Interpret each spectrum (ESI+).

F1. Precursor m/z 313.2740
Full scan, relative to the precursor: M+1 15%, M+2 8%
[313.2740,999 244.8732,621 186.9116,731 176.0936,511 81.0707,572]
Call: Tentative composition C19H37O3+. Some main peaks are unassigned, so the spectrum may be mixed. Elutes at 1250 s. CE 25.

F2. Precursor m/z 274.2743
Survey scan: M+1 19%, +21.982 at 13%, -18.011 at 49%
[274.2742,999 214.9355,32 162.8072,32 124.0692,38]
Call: Tentative composition C16H36NO2+. Elutes at 1250 s. CE 25.

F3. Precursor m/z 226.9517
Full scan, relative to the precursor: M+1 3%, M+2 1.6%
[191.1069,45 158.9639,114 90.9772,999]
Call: Reads as salt cluster ion (C3HO4F3Na3+). Elutes at 1251 s. CE 25.

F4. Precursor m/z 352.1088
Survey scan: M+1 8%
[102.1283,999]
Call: Fragments with one fitting formula: 102.1283 C6H16N+. Formula candidates: C9H22NO13+ (score 0.49, explains 57%). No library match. Elutes at 1251 s. CE 25.

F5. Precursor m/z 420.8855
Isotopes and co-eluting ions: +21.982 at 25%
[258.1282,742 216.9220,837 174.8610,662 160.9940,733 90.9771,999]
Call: Reads as inorganic or metal-containing ion. Elutes at 1252 s. CE 25.

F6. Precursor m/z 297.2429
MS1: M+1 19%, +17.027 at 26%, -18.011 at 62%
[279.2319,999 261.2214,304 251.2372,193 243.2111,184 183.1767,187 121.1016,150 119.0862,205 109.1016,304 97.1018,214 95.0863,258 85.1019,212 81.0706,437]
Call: The ion is C18H33O3+. Elutes at 1253 s. CE 25.
Assigned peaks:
- m/z 81.0706 C6H9+
- m/z 85.1019 C6H13+
- m/z 95.0863 C7H11+
- m/z 97.1018 C7H13+
- m/z 109.1016 C8H13+ loss of C10H20O3
- m/z 119.0862 C9H11+ loss of C9H22O3
- m/z 121.1016 C9H13+ loss of C9H20O3
- m/z 243.2111 C18H27+ loss of 3 H2O

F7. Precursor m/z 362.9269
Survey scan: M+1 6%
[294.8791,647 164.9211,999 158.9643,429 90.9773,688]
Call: Reads as inorganic or metal-containing ion. Elutes at 1253 s. CE 25.

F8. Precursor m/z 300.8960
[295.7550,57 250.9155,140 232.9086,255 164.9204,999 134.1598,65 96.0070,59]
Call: Reads as inorganic or metal-containing ion. Elutes at 1253 s. CE 25.

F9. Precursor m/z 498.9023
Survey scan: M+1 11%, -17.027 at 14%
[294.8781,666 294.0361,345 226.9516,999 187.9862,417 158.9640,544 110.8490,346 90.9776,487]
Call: Reads as inorganic or metal-containing ion. Elutes at 1253 s. CE 25.

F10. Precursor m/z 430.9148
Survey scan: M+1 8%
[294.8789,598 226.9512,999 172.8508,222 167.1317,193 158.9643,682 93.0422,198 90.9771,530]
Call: Reads as salt cluster ion (C6H6O12Na7+). Elutes at 1254 s. CE 25.

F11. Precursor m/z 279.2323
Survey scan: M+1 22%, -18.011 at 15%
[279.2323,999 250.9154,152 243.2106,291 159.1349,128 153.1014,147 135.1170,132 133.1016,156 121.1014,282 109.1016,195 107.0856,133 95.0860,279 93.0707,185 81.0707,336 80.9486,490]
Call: Tentative composition C18H31O2+. Elutes at 1254 s. CE 25.
Assigned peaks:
- m/z 81.0707 C6H9+ loss of C12H22O2
- m/z 93.0707 C7H9+ loss of C11H22O2
- m/z 95.0860 C7H11+ loss of C11H20O2
- m/z 107.0856 C8H11+ loss of C10H20O2
- m/z 109.1016 C8H13+ loss of C10H18O2
- m/z 121.1014 C9H13+ loss of C9H18O2
- m/z 133.1016 C10H13+ loss of C8H18O2
- m/z 135.1170 C10H15+ loss of C8H16O2
- m/z 279.2323 C18H31O2+ (precursor)

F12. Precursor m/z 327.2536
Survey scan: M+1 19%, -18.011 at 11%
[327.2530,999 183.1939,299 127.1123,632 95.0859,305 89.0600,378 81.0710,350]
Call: Tentative composition C19H35O4+. Elutes at 1255 s. CE 25.
Assigned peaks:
- m/z 81.0710 C6H9+
- m/z 95.0859 C7H11+
- m/z 127.1123 C8H15O+
- m/z 327.2530 C19H35O4+ (precursor)

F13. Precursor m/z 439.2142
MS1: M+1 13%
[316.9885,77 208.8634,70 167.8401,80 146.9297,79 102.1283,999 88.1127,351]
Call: Fragments with one fitting formula: 102.1283 C6H16N+, 88.1127 C5H14N+. No confident formula. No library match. Elutes at 1255 s. CE 25.

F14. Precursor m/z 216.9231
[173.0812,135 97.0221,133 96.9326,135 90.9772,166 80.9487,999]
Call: Reads as inorganic or metal-containing ion. The spectrum may be mixed. Elutes at 1256 s. CE 25.

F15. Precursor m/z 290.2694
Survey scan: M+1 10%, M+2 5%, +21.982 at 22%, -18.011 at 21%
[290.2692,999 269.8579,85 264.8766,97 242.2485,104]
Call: Tentative composition C16H36NO3+. Elutes at 1256 s. CE 25.

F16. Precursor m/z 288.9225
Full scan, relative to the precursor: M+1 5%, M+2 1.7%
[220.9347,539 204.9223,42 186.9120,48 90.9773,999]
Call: Reads as inorganic or metal-containing ion. Elutes at 1257 s. CE 25.

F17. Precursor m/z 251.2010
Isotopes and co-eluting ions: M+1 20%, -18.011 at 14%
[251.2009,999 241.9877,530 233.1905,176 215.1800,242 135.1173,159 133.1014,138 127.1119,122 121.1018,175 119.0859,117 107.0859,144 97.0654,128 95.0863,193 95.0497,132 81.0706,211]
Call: The ion is C16H27O2+. Elutes at 1257 s. CE 25.
Assigned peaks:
- m/z 81.0706 C6H9+ loss of C10H18O2
- m/z 95.0497 C6H7O+ loss of C10H20O
- m/z 95.0863 C7H11+ loss of C9H16O2
- m/z 97.0654 C6H9O+ loss of C10H18O
- m/z 107.0859 C8H11+ loss of C8H16O2
- m/z 119.0859 C9H11+ loss of C7H16O2
- m/z 121.1018 C9H13+ loss of C7H14O2
- m/z 127.1119 C8H15O+ loss of C8H12O
- m/z 133.1014 C10H13+ loss of C6H14O2
- m/z 135.1173 C10H15+ loss of C6H12O2
- m/z 215.1800 C16H23+ loss of 2 H2O
- m/z 233.1905 C16H25O+ loss of H2O
- m/z 251.2009 C16H27O2+ (precursor)

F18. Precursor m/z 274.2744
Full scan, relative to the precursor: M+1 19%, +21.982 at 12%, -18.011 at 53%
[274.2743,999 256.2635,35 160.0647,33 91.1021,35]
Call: Tentative composition C16H36NO2+. Elutes at 1257 s. CE 25.

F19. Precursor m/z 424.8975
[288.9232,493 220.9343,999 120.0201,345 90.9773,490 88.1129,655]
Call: Reads as inorganic or metal-containing ion. The spectrum may be mixed. Elutes at 1257 s. CE 25.

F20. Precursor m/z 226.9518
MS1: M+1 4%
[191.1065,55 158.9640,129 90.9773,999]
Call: Reads as salt cluster ion (C3HO4F3Na3+). Elutes at 1258 s. CE 25.

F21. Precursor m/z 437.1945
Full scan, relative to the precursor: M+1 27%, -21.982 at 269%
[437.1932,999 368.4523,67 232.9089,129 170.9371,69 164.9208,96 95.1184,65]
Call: Tentative composition C24H30NaO6+. This ion alone may not settle the call. Elutes at 1259 s. CE 25.

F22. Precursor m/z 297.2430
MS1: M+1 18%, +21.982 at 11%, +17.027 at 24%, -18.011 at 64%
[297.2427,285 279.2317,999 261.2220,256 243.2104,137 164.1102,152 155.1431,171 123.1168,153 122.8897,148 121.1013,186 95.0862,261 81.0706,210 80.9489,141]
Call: The ion is C18H33O3+. Elutes at 1259 s. CE 25.

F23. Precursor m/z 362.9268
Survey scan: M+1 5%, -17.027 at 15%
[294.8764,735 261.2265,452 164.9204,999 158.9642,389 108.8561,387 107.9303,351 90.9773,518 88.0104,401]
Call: Reads as inorganic or metal-containing ion. Elutes at 1259 s. CE 25.

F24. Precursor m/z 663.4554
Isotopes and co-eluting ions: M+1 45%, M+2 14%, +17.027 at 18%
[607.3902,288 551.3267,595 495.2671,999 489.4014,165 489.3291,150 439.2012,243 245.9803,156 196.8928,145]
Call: Tentative composition C42H64O4P+. This scan alone may not settle the call. Elutes at 1260 s. CE 25.

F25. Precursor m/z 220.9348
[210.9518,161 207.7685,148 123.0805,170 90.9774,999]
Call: Reads as inorganic or metal-containing ion. Elutes at 1260 s. CE 25.

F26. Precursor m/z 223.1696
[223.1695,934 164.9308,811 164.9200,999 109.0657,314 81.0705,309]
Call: Tentative composition C14H23O2+. This scan alone may not settle the call. The spectrum may be mixed. Elutes at 1260 s. CE 25.

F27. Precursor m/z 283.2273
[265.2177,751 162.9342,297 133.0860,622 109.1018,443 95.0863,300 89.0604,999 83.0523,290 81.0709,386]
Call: Ion C17H31O3+, likely [M+H]+ of C17H30O3; structure open. The spectrum may be mixed. Elutes at 1261 s. CE 25.
Assigned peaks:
- m/z 81.0709 C6H9+
- m/z 95.0863 C7H11+ loss of C10H20O3
- m/z 109.1018 C8H13+ loss of C9H18O3
- m/z 265.2177 C17H29O2+ loss of H2O

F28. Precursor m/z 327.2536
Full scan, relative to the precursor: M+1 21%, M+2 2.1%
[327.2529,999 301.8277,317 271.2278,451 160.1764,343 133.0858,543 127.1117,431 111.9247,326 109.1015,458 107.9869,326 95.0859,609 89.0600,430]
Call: Tentative composition C19H35O4+. Elutes at 1261 s. CE 25.
Assigned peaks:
- m/z 95.0859 C7H11+
- m/z 109.1015 C8H13+
- m/z 127.1117 C8H15O+
- m/z 271.2278 C16H31O3+ loss of C3H4O
- m/z 327.2529 C19H35O4+ (precursor)

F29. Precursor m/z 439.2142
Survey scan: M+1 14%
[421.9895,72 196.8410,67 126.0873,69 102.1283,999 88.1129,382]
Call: Fragments with one fitting formula: 102.1283 C6H16N+, 88.1129 C5H14N+. No confident formula. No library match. Elutes at 1262 s. CE 25.

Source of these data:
Organism: Homo sapiens
Acquired on: Thermo Q Exactive Orbitrap
Run details: blank injection
Genotype: control shRNA (shNC)
Extract: methanol-chloroform lipid extraction
Medium: DMEM with 10% fetal bovine serum
Strain: RCC4
Method: positive ion mode
Material: renal cancer cells
Data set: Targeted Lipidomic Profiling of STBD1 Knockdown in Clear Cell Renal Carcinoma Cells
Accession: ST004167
